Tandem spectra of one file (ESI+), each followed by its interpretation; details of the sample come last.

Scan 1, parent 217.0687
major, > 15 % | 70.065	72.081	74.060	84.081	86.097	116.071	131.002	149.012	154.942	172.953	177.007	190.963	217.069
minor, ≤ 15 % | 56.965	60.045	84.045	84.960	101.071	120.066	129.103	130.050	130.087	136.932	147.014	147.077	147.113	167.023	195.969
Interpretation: Fragments with one fitting formula: 147.077 C5H11N2O3+, 101.071 C4H9N2O+, 84.045 C4H6NO+, 74.060 C3H8NO+, 70.065 C4H8N+, 60.045 C2H6NO+. Commonly read as 70.065 (proline immonium), though other structures fit. Formula: undetermined. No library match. It comes off at 18 s.

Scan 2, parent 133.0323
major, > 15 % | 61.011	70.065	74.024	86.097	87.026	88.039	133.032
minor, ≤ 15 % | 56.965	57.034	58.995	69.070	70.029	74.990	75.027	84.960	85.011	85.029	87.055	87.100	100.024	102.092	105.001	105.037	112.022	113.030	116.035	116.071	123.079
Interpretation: Losses from the precursor: CH2O2 to 87.026. Fragments with one fitting formula: 87.055 C3H7N2O+, 85.029 C4H5O2+, 69.070 C5H9+. Formula: undetermined. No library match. It comes off at 19 s.

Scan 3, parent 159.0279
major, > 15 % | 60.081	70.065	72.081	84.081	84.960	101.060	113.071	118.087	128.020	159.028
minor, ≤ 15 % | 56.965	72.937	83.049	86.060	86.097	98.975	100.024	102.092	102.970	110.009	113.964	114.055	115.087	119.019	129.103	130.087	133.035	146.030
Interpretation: Ion formula probably C5H4N4NaO+. This ion alone may not settle the call. Much of the strong signal is not assigned to this ion. It comes off at 19 s.

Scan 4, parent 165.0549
major, > 15 % | 84.960	95.049 [C6H7O+ (C3H2O2 lost)]	119.050 [C8H7O+ (CH2O2 lost)]	123.044 [C7H7O2+ (C2H2O lost)]
minor, ≤ 15 % | 74.024	91.054	102.970	120.053	124.048	125.987	143.997	147.044 [C9H7O2+ (H2O lost)]	165.055 [C9H9O3+ precursor]
Interpretation: Composition C9H9O3+; not identified further. It comes off at 22 s.

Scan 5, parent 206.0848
major, > 15 % | 84.960	102.970	112.076 [C6H10NO+ (C2H6O2S lost)]	125.987	133.032 [C5H9O2S+ (C3H7NO lost)]	143.997	150.059 [C5H12NO2S+ (C3H4O lost)]	160.079 [C7H14NOS+ (CH2O2 lost)]
minor, ≤ 15 % | 56.050 [C3H6N+]	60.045 [C2H6NO+]	61.011 [C2H5S+]	70.065 [C4H8N+]	72.081 [C4H10N+]	84.045 [C4H6NO+]	84.081 [C5H10N+]	86.097 [C5H12N+]	90.055	104.053 [C4H10NS+]	110.072	113.071	114.055 [C5H8NO2+ (C3H8OS lost)]	120.981	129.103	130.087 [C6H12NO2+ (C2H4OS lost)]	147.113	159.077	162.059 [C6H12NO2S+ (C2H4O lost)]	206.085 [C8H16NO3S+ precursor]
Interpretation: Ion formula probably C8H16NO3S+. It comes off at 23 s.

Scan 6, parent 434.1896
major, > 15 % | 72.081 [C4H10N+]	127.087 [C6H11N2O+]	137.046	169.097 [C8H13N2O2+]	201.070	434.190 [C17H32N5O4S2+ precursor]
minor, ≤ 15 % | 70.065 [C4H8N+]	74.060 [C3H8NO+]	84.081 [C5H10N+]	86.097 [C5H12N+]	112.040 [C5H6NO2+]	112.112 [C7H14N+]	129.103 [C6H13N2O+]	132.102 [C6H14NO2+]	151.087 [C8H11N2O+]	159.059 [C6H11N2OS+]	170.101	183.113 [C9H15N2O2+]	217.082	235.057 [C8H15N2O2S2+]	240.171 [C12H22N3O2+]	257.198 [C12H25N4O2+]	266.100 [C9H20N3O2S2+]	272.143 [C12H22N3O2S+]	306.131 [C12H24N3O2S2+]	323.157 [C12H27N4O2S2+]	392.179 [C15H30N5O3S2+ (C2H2O lost)]	416.179 [C17H30N5O3S2+ (H2O lost)]
Interpretation: Likely formula C17H31N5O4S2 ([M+H]+, ion C17H32N5O4S2+). A better scan would help confirm this. It comes off at 24 s.

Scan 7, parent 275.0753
major, > 15 % | 72.081 [C4H10N+]	86.097	131.082	143.118	159.028 [C5H4N4NaO+]
minor, ≤ 15 % | 60.045	70.065 [C4H8N+]	74.060 [C3H8NO+]	75.056	84.045	84.081 [C5H10N+]	85.029 [C4H5O2+]	86.060 [C4H8NO+]	106.050	113.071 [C5H9N2O+]	118.087	120.081	129.103	130.087	138.056	141.066	159.077 [C6H11N2O3+]	160.031	171.113	173.129	177.087	258.145	275.075 [C10H12N4NaO4+ precursor]
Interpretation: [M+Na]+ of C10H12N4O4, probably Deoxyinosine, O=c1[nH]cnc2c1ncn2C1CC(O)C(CO)O1. It comes off at 25 s.
Candidates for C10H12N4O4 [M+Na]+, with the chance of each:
Deoxyinosine, O=c1[nH]cnc2c1ncn2C1CC(O)C(CO)O1, p=0.72
not listed, p=0.28

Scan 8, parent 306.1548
major, > 15 % | 111.044 [C6H7O2+]	155.034 [C7H7O4+]	164.082	183.029	229.071 [C10H13O6+ (C3H11NO lost)]	306.155 [C13H24NO7+ precursor]
minor, ≤ 15 % | 60.081 [C3H10N+]	72.081	84.081	86.097	87.044	113.024 [C5H5O3+]	122.072	139.003	144.048	157.013 [C6H5O5+]	157.050 [C7H9O4+]	173.129	184.033	185.045	185.081 [C9H13O4+]	201.077 [C9H13O5+]	230.074	247.081	260.150 [C12H22NO5+ (CH2O2 lost)]
Interpretation: Ion formula probably C13H24NO7+. It comes off at 27 s.

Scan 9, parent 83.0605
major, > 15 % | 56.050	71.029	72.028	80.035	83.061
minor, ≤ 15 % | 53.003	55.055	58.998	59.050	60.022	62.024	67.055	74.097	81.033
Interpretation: Composition C4H7N2+; not identified further. A better scan would help confirm this. Much of the strong signal is not assigned to this ion. It comes off at 27 s.

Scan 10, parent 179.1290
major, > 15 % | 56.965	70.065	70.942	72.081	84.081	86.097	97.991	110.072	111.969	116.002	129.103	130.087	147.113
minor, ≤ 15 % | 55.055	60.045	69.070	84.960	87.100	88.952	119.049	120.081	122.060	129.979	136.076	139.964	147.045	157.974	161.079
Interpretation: Fragments with one fitting formula: 122.060 C7H8NO+, 120.081 C8H10N+, 110.072 C5H8N3+, 84.081 C5H10N+, 72.081 C4H10N+, 70.065 C4H8N+. Commonly read as 110.072 (histidine immonium), 84.081 (lysine or pipecolate immonium), 70.065 (proline immonium), though other structures fit. Formula: undetermined. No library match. It comes off at 29 s.

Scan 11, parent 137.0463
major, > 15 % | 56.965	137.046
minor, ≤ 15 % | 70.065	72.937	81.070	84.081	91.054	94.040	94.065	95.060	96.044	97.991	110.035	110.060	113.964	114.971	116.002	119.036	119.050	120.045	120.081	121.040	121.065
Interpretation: Ion formula probably C5H5N4O+. It comes off at 31 s.

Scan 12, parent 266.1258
major, > 15 % | 120.081 [C8H10N+]	122.072 [C6H8N3+]	150.078 [C6H8N5+]
minor, ≤ 15 % | 70.065	72.081	86.097 [C5H12N+]	99.044	117.055 [C5H9O3+]	120.045 [C7H6NO+]	121.084	123.075	136.062	144.048	151.062	151.081	152.057 [C5H6N5O+]	176.016	238.016	266.125 [C11H16N5O3+ precursor]
Interpretation: Ion formula probably C11H16N5O3+. It comes off at 31 s.

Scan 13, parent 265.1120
major, > 15 % | 120.081 [C8H10N+]	122.072 [C6H8N3+]	144.048 [C6H10NOS+]	150.078
minor, ≤ 15 % | 70.065	72.081	81.045	84.081	86.097 [C5H12N+]	99.044	117.055	120.045 [C7H6NO+]	123.075	149.032	151.081	176.016 [C9H6NOS+ (C3H11N3 lost)]	225.121	238.016
Interpretation: Composition C12H17N4OS+; not identified further. Class: Diazines. It comes off at 32 s.

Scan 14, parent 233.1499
major, > 15 % | 74.060 [C3H8NO+]	86.097 [C5H12N+]	132.102 [C6H14NO2+]	187.145 [C9H19N2O2+ (CH2O2 lost)]
minor, ≤ 15 % | 56.050 [C3H6N+]	58.066 [C3H8N+]	72.081 [C4H10N+]	75.064	84.045	101.071 [C4H9N2O+]	120.081	142.123	169.134	188.148	193.931	211.941	215.139 [C10H19N2O3+ (H2O lost)]	233.150 [C10H21N2O4+ precursor]
Interpretation: Likely formula C10H20N2O4 ([M+H]+, ion C10H21N2O4+). Class: Carboxylic acids and derivatives. It comes off at 32 s.
Candidates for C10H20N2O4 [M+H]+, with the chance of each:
Threonylleucine, CC(C)CC(NC(=O)C(N)C(C)O)C(=O)O, p=0.30
Thr-Ile, CCC(C)C(NC(=O)C(N)C(C)O)C(=O)O, p=0.10
not listed, p=0.60

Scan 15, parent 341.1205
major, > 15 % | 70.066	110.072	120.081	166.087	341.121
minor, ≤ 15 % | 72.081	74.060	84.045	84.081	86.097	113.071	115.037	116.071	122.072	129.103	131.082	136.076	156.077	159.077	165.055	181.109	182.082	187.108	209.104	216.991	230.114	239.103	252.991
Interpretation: Fragments with one fitting formula: 159.077 C6H11N2O3+, 156.077 C6H10N3O2+, 136.076 C8H10NO+, 131.082 C5H11N2O2+, 129.103 C6H13N2O+, 122.072 C6H8N3+, 120.081 C8H10N+, 116.071 C5H10NO2+, 113.071 C5H9N2O+, 110.072 C5H8N3+, 86.097 C5H12N+, 84.081 C5H10N+, 84.045 C4H6NO+, 74.060 C3H8NO+, 72.081 C4H10N+, 70.066 C4H8N+. Commonly read as 136.076 (tyrosine immonium), 120.081 (phenylalanine immonium), 110.072 (histidine immonium), though other structures fit. Formula candidates: C12H17N6O6+, score 0.46. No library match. It comes off at 33 s.

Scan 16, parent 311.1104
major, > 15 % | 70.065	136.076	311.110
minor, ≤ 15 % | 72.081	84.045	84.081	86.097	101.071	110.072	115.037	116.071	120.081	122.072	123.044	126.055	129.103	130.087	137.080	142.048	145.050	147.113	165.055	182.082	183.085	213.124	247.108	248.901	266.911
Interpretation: Fragments with one fitting formula: 147.113 C6H15N2O2+, 145.050 C6H9O4+, 136.076 C8H10NO+, 130.087 C6H12NO2+, 129.103 C6H13N2O+, 126.055 C6H8NO2+, 123.044 C7H7O2+, 122.072 C6H8N3+, 120.081 C8H10N+, 116.071 C5H10NO2+, 110.072 C5H8N3+, 101.071 C4H9N2O+, 86.097 C5H12N+, 84.081 C5H10N+, 84.045 C4H6NO+, 72.081 C4H10N+, 70.065 C4H8N+. Commonly read as 136.076 (tyrosine immonium), 120.081 (phenylalanine immonium), 110.072 (histidine immonium), though other structures fit. Formula candidates: C11H15N6O5+, score 0.47. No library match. It comes off at 33 s.

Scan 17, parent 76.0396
major, > 15 % | 58.029 [C2H4NO+ (H2O lost)]	76.040 [C2H6NO2+ precursor]
minor, ≤ 15 % | 57.034	58.066	59.050
Interpretation: [M+H]+ of C2H5NO2; best candidate, uncertain: Glycine, NCC(=O)O. A better scan would help confirm this. It comes off at 34 s.
Candidates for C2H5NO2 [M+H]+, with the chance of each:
Glycine, NCC(=O)O, p=0.69
2-hydroxyacetamide, NC(=O)CO, p=0.06
Acetohydroxamic acid, CC(=O)NO, p=0.05
not listed, p=0.20

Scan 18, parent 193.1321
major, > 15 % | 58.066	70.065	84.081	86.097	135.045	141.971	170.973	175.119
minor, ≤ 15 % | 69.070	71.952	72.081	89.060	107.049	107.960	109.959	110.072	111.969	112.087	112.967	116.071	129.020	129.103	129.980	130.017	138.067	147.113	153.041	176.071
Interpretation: Ion formula probably C9H18N2NaO+. This ion alone may not settle the call. It comes off at 34 s.

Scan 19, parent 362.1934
major, > 15 % | 86.097 [C5H12N+]	215.139 [C10H19N2O3+]	243.134 [C11H19N2O4+]
minor, ≤ 15 % | 56.050	70.065 [C4H8N+]	72.081 [C4H10N+]	74.060 [C3H8NO+]	84.045 [C4H6NO+]	84.081	87.100	101.071	102.055 [C4H8NO2+]	104.107	110.072	116.071	120.066 [C4H10NO3+]	120.081	129.103	130.050	185.093	187.145 [C9H19N2O2+]	197.129	213.087 [C9H13N2O4+]	216.143	231.098 [C9H15N2O5+]	244.138	249.108	344.182
Interpretation: Tentatively Leu-Thr-Glu, CC(C)CC(N)C(=O)NC(C(=O)NC(CCC(=O)O)C(=O)O)C(C)O or a related isomer (C15H27N3O7, [M+H]+). Class: Polypeptides. It comes off at 35 s.
Candidates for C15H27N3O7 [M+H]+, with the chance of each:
Leu-Glu-Thr, CC(C)CC(N)C(=O)NC(CCC(=O)O)C(=O)NC(C(=O)O)C(C)O, p=0.09
Ile-Glu-Thr, CCC(C)C(N)C(=O)NC(CCC(=O)O)C(=O)NC(C(=O)O)C(C)O, p=0.05
Leu-Thr-Glu, CC(C)CC(N)C(=O)NC(C(=O)NC(CCC(=O)O)C(=O)O)C(C)O, p=0.04
not listed, p=0.82

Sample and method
Organism: Mus musculus
MS platform: Q-Exactive
Study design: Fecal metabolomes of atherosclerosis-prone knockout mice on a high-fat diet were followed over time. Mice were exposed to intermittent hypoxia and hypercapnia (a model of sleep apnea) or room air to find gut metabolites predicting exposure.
Material: feces
Study: assorted dataset
MassIVE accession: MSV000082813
